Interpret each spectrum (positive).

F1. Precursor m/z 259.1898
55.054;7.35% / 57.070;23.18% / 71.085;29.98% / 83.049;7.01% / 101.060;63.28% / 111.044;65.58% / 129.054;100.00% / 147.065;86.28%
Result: [M+H]+ of C14H26O4; probably Mono(2-ethylhexyl) adipate, CCCCC(CC)COC(=O)CCCCC(=O)O or a near isomer. Eluted at 555 s.
Peak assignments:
55.054 C4H7+
57.070 C4H9+
71.085 C5H11+
83.049 C5H7O+
101.060 C5H9O2+
111.044 C6H7O2+
129.054 C6H9O3+
147.065 C6H11O4+
Structure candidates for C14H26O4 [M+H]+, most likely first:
Mono(2-ethylhexyl) adipate, CCCCC(CC)COC(=O)CCCCC(=O)O: 0.40
Diisobutyl adipate, CC(C)COC(=O)CCCCC(=O)OCC(C)C: 0.04
other: 0.56

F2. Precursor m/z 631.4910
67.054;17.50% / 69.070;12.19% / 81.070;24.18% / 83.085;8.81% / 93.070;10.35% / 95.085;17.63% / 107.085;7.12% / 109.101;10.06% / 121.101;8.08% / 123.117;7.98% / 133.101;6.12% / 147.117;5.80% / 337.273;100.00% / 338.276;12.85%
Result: Tentative composition C39H67O6+. Eluted at 554 s.
Peak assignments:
67.054 C5H7+
69.070 C5H9+
81.070 C6H9+
83.085 C6H11+
93.070 C7H9+
95.085 C7H11+
107.085 C8H11+
109.101 C8H13+
121.101 C9H13+
123.117 C9H15+
133.101 C10H13+
147.117 C11H15+
337.273 C21H37O3+

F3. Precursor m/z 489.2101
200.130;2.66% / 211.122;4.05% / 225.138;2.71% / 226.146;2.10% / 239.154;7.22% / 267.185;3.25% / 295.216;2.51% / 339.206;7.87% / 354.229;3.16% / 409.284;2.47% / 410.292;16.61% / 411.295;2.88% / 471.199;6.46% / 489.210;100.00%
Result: Tentative composition C26H38BrN2O2+. Eluted at 550 s.
Peak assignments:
200.130 C13H16N2+•
211.122 C14H15N2+
225.138 C15H17N2+
226.146 C15H18N2+•
239.154 C16H19N2+
267.185 C18H23N2+
295.216 C20H27N2+
339.206 C21H27N2O2+
354.229 C22H30N2O2+•
409.284 C26H37N2O2+ (loss of HBr)
410.292 C26H38N2O2+•
471.199 C26H36BrN2O+ (loss of H2O)
489.210 precursor

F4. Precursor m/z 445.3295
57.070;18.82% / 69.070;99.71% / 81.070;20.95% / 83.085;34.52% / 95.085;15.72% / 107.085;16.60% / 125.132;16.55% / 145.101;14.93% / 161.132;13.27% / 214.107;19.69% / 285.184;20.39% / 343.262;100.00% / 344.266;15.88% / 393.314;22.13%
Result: Ion C28H45O4+, likely [M+H]+ of C28H44O4; structure open. Eluted at 549 s.
Peak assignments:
57.070 C4H9+
69.070 C5H9+
81.070 C6H9+
83.085 C6H11+
95.085 C7H11+
107.085 C8H11+
125.132 C9H17+
145.101 C11H13+
161.132 C12H17+
285.184 C19H25O2+
343.262 C23H35O2+

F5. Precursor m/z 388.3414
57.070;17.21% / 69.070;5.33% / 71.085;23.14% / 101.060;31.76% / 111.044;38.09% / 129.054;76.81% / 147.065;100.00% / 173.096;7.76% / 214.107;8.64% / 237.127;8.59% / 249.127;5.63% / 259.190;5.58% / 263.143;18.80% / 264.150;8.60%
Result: [M+NH4]+ of C22H42O4, probably Di(2-ethylhexyl) adipate, CCCCC(CC)COC(=O)CCCCC(=O)OCC(CC)CCCC. Eluted at 556 s.
Peak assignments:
57.070 C4H9+ from *CCCC
69.070 C5H9+
71.085 C5H11+
101.060 C5H9O2+
111.044 C6H7O2+
129.054 C6H9O3+
147.065 C6H11O4+
259.190 C14H27O4+ from *OC(=O)CCCCC(=O)OCC(CC)CCCC
Structure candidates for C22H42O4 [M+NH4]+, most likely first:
Di(2-ethylhexyl) adipate, CCCCC(CC)COC(=O)CCCCC(=O)OCC(CC)CCCC: 0.89
other: 0.11

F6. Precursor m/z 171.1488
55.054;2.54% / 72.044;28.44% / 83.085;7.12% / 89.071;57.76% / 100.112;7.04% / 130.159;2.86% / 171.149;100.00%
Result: [M+H]+ of C9H18N2O; best candidate, uncertain: 3-Cyclohexyl-1,1-dimethylurea, CN(C)C(=O)NC1CCCCC1. Eluted at 557 s.
Peak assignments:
55.054 C4H7+
72.044 C3H6NO+ (loss of C6H13N)
83.085 C6H11+ (loss of C3H8N2O)
89.071 C3H9N2O+ (loss of C6H10)
100.112 C6H14N+ (loss of C3H5NO)
171.149 precursor
Structure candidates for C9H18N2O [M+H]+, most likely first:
3-Cyclohexyl-1,1-dimethylurea, CN(C)C(=O)NC1CCCCC1: 0.52
other: 0.48

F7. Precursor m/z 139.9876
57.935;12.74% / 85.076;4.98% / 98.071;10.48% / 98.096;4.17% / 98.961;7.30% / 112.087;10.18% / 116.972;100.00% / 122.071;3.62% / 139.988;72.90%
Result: No confident match or formula. Eluted at 563 s.

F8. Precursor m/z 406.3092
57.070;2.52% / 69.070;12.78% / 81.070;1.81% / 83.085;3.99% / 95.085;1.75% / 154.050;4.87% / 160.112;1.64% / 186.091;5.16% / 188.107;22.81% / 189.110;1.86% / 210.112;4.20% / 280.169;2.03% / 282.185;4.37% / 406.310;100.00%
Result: Tentative composition C28H40NO+. Another ion of the same compound would help confirm this. Eluted at 561 s.
Peak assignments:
57.070 C4H9+
69.070 C5H9+
81.070 C6H9+
83.085 C6H11+
95.085 C7H11+
160.112 C11H14N+
186.091 C12H12NO+
188.107 C12H14NO+
280.169 C19H22NO+
282.185 C19H24NO+
406.310 precursor

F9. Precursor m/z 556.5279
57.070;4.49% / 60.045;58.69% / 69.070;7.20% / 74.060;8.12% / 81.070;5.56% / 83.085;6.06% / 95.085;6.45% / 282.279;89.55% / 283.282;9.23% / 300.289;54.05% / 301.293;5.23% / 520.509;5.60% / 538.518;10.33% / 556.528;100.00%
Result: A weak lead: Cer 34:0;O3, C34H69NO4, [M+H]+. Eluted at 548 s.
Peak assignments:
57.070 C4H9+
60.045 C2H6NO+
69.070 C5H9+
74.060 C3H8NO+
81.070 C6H9+
83.085 C6H11+
95.085 C7H11+
282.279 C18H36NO+
300.289 C18H38NO2+
520.509 C34H66NO2+ (loss of 2 H2O)
538.518 C34H68NO3+ (loss of H2O)
556.528 precursor

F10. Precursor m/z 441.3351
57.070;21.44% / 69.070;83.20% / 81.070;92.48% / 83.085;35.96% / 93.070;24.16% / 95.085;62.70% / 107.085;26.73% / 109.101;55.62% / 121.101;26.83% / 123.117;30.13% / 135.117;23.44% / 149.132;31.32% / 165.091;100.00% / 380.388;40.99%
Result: Ion C29H45O3+, likely [M+H]+ of C29H44O3; structure open. Eluted at 546 s.
Peak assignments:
57.070 C4H9+
69.070 C5H9+
81.070 C6H9+
83.085 C6H11+
93.070 C7H9+
95.085 C7H11+
107.085 C8H11+
109.101 C8H13+
121.101 C9H13+
123.117 C9H15+
135.117 C10H15+
149.132 C11H17+
165.091 C10H13O2+
Structure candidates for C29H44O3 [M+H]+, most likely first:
Vatiquinone, CC(C)=CCCC(C)=CCCC(C)=CCCC(C)(O)CCC1=C(C)C(=O)C(C)=C(C)C1=O: 0.41
13'-hydroxy-alpha-tocotrienol, CC(=CCCC(C)=CCCC(C)=CCCC1(C)CCc2c(C)c(O)c(C)c(C)c2O1)CO: 0.13
CC(C)=CCCC(C)=CCCC(C)=CCCC1(C)CCc2c(CO)c(O)c(C)c(C)c2O1: 0.06
other: 0.40

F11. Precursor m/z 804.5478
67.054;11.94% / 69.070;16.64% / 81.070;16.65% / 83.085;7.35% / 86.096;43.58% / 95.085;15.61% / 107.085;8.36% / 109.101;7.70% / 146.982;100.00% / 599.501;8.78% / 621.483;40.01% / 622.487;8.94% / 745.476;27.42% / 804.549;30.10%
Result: A weak lead: PC 36:4, C44H80NO8P, [M+Na]+. Eluted at 554 s.
Peak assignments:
67.054 C5H7+
69.070 C5H9+
81.070 C6H9+
83.085 C6H11+
86.096 C5H12N+
95.085 C7H11+
107.085 C8H11+
109.101 C8H13+
146.982 C2H5NaO4P+
745.476 C41H71NaO8P+ (loss of C3H9N)
804.549 precursor

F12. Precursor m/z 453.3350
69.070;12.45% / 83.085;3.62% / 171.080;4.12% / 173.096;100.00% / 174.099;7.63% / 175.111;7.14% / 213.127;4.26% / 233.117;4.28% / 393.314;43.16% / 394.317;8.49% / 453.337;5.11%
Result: [M+H]+ of C30H44O3; a weak lead is CC(=O)OC1CCC2(C)C(=CC(=O)C3=C2CCC2(C)C3CCC2C(C)C=CC(C)C(C)C)C1 or something close to it. Eluted at 558 s.
Peak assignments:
69.070 C5H9+
171.080 C12H11O+
173.096 C12H13O+
175.111 C12H15O+
213.127 C15H17O+
233.117 C14H17O3+
393.314 C28H41O+ (loss of C2H4O2)
453.337 precursor
Structure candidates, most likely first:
CC(=O)OC1CCC2(C)C(=CC(=O)C3=C2CCC2(C)C3CCC2C(C)C=CC(C)C(C)C)C1 as [M+H]+: 0.29
3-acetyl ergosterol 5,8-endoperoxide, CC(=O)OC1CCC2(C)C3CCC4(C)C(C(C)C=CC(C)C(C)C)CCC4C34C=CC2(C1)OO4 as [M+H-H2O]+: 0.06
other: 0.65

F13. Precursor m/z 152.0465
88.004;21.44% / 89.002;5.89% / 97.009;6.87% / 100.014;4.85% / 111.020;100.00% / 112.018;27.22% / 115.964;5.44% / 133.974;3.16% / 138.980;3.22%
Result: Candidate ion formulas, none certain: C9H7NNa+, score 0.09. Eluted at 562 s.

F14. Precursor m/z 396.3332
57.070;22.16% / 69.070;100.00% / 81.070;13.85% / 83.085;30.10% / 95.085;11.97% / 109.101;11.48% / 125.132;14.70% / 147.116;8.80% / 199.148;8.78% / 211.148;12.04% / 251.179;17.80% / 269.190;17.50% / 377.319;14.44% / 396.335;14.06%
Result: Fragments with one fitting formula: 147.116 C11H15+, 125.132 C9H17+, 109.101 C8H13+, 95.085 C7H11+, 83.085 C6H11+, 81.070 C6H9+, 69.070 C5H9+, 57.070 C4H9+. Eluted at 550 s.

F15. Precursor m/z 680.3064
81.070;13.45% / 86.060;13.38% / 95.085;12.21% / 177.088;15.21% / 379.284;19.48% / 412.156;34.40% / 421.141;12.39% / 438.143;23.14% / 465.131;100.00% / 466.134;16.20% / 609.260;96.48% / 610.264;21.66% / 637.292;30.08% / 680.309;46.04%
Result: Fragments with one fitting formula: 95.085 C7H11+, 86.060 C4H8NO+, 81.070 C6H9+. Eluted at 554 s.

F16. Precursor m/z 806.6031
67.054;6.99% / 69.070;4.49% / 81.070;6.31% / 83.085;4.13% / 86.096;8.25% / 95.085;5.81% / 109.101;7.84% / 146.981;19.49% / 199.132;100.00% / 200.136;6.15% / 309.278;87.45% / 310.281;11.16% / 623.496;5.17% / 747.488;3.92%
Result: Tentative composition C47H85NO7P+. This spectrum alone may not be enough to confirm it. Eluted at 561 s.
Peak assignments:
67.054 C5H7+
69.070 C5H9+
81.070 C6H9+
83.085 C6H11+
86.096 C5H12N+
95.085 C7H11+
109.101 C8H13+
199.132 C11H19O3+
309.278 C20H37O2+

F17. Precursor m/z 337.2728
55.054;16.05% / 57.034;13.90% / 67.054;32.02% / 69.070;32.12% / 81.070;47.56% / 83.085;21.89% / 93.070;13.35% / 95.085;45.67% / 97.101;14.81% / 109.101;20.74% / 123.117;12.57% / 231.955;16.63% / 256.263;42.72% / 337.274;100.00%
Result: A weak lead: MG 18:2, C21H38O4, [M+H-H2O]+. Eluted at 547 s.
Peak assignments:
55.054 C4H7+
57.034 C3H5O+
67.054 C5H7+
69.070 C5H9+
81.070 C6H9+
83.085 C6H11+
93.070 C7H9+
95.085 C7H11+
97.101 C7H13+
109.101 C8H13+
123.117 C9H15+
337.274 precursor

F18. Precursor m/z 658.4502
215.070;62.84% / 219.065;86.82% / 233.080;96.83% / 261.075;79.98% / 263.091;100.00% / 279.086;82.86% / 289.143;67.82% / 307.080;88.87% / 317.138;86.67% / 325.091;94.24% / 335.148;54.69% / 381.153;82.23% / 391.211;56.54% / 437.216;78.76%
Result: Tentative composition C35H64NO10+. Eluted at 558 s.
Peak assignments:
215.070 C13H11O3+
219.065 C12H11O4+
233.080 C13H13O4+
261.075 C14H13O5+
263.091 C14H15O5+
279.086 C14H15O6+
289.143 C17H21O4+
307.080 C15H15O7+
317.138 C18H21O5+
325.091 C15H17O8+
335.148 C18H23O6+

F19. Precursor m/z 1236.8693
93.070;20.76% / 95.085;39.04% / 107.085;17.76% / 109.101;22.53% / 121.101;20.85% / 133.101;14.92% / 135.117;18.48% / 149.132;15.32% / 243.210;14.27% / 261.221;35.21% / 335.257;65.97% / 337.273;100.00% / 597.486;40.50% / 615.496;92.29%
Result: Fragments with one fitting formula: 149.132 C11H17+, 135.117 C10H15+, 133.101 C10H13+, 121.101 C9H13+, 109.101 C8H13+, 107.085 C8H11+, 95.085 C7H11+, 93.070 C7H9+. Eluted at 548 s.

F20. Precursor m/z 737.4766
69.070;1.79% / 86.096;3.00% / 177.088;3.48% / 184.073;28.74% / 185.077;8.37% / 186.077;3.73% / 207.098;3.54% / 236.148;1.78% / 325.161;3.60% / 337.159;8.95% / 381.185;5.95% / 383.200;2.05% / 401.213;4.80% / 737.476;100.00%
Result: Fragments with one fitting formula: 86.096 C5H12N+, 69.070 C5H9+. Eluted at 548 s.

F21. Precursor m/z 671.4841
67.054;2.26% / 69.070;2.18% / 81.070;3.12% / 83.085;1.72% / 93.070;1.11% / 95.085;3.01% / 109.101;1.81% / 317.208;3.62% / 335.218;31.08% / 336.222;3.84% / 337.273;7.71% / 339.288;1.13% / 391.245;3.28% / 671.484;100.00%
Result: Tentative composition C39H68NaO7+. Eluted at 552 s.
Peak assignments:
67.054 C5H7+
69.070 C5H9+
81.070 C6H9+
83.085 C6H11+
95.085 C7H11+
109.101 C8H13+
317.208 C18H30NaO3+
335.218 C18H32NaO4+
337.273 C21H37O3+
391.245 C21H36NaO5+
671.484 precursor

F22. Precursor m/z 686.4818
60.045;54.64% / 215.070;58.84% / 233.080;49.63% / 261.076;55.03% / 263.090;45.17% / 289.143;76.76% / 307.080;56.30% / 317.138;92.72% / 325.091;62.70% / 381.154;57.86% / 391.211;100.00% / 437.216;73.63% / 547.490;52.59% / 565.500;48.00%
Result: Fragments with one fitting formula: 60.045 C2H6NO+. Eluted at 559 s.

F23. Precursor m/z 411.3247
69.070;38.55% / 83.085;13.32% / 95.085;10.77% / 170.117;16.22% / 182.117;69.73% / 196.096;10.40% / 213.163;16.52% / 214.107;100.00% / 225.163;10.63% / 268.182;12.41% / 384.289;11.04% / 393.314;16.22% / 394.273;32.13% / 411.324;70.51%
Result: Ion formula C28H43O2+; adduct and structure open. A better scan would help confirm this. Much of the strong signal is not assigned to this ion. Eluted at 559 s.

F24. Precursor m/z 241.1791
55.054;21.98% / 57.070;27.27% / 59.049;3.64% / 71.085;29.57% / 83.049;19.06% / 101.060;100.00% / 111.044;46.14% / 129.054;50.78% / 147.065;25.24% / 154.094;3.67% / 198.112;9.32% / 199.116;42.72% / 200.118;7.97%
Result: [M+H-H2O]+ of C14H26O4; a weak lead is Mono(2-ethylhexyl) adipate, CCCCC(CC)COC(=O)CCCCC(=O)O or something close to it. Eluted at 557 s.
Peak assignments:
55.054 C4H7+
57.070 C4H9+
71.085 C5H11+
83.049 C5H7O+
101.060 C5H9O2+
111.044 C6H7O2+
129.054 C6H9O3+

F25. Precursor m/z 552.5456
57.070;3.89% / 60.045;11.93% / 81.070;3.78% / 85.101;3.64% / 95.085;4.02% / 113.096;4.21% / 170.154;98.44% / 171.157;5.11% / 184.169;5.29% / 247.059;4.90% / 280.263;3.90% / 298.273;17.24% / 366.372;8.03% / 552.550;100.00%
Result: Candidate ion formulas, none certain: C34H70N3O2+, score 0.85. Top candidate: [M+H]+ of C34H69N3O2. Under C34H70N3O2+: fragments: 366.372 C24H48NO+, 298.273 C18H36NO2+, 184.169 C11H22NO+, 170.154 C10H20NO+, 113.096 C7H13O+, 95.085 C7H11+, 60.045 C2H6NO+. Eluted at 546 s.

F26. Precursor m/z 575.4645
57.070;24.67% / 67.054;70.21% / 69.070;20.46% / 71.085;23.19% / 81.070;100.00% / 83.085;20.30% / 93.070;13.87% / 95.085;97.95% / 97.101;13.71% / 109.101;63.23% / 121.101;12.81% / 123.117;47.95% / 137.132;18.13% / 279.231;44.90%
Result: Tentative composition C36H63O5+. Eluted at 557 s.
Peak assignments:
57.070 C4H9+
67.054 C5H7+
69.070 C5H9+
71.085 C5H11+
81.070 C6H9+
83.085 C6H11+
93.070 C7H9+
95.085 C7H11+
97.101 C7H13+
109.101 C8H13+
121.101 C9H13+
123.117 C9H15+
137.132 C10H17+
279.231 C18H31O2+

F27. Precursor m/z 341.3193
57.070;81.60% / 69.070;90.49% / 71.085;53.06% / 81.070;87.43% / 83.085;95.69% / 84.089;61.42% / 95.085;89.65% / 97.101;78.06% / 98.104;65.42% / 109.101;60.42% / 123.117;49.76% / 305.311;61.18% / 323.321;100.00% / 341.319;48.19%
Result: Ion formula C25H41+; adduct and structure open. A better scan would help confirm this. Eluted at 554 s.
Peak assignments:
57.070 C4H9+
69.070 C5H9+
71.085 C5H11+
81.070 C6H9+
83.085 C6H11+
95.085 C7H11+
97.101 C7H13+
109.101 C8H13+
123.117 C9H15+
341.319 precursor

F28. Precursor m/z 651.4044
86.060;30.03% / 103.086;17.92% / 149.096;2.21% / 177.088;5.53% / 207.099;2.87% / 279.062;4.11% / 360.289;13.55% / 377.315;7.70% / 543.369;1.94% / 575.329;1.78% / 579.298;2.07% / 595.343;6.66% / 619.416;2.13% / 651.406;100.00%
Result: Neutral losses: C4H8 to 595.343. Fragments with one fitting formula: 149.096 C10H13O+, 103.086 C4H11N2O+, 86.060 C4H8NO+. Eluted at 550 s.

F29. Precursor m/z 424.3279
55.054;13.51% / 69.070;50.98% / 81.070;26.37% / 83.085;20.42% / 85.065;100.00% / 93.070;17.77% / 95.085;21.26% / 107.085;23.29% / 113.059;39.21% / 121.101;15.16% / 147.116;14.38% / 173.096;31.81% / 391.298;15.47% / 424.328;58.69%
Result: Fragments with one fitting formula: 147.116 C11H15+, 121.101 C9H13+, 113.059 C6H9O2+, 107.085 C8H11+, 95.085 C7H11+, 93.070 C7H9+, 85.065 C5H9O+, 83.085 C6H11+, 81.070 C6H9+, 69.070 C5H9+, 55.054 C4H7+. Eluted at 560 s.

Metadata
Source: Alternaria
Mass spectrometer: Q Exactive
Sample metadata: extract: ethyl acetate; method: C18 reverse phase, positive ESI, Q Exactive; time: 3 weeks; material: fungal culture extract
Dataset: Chemical and Genetic Fungal Diversity
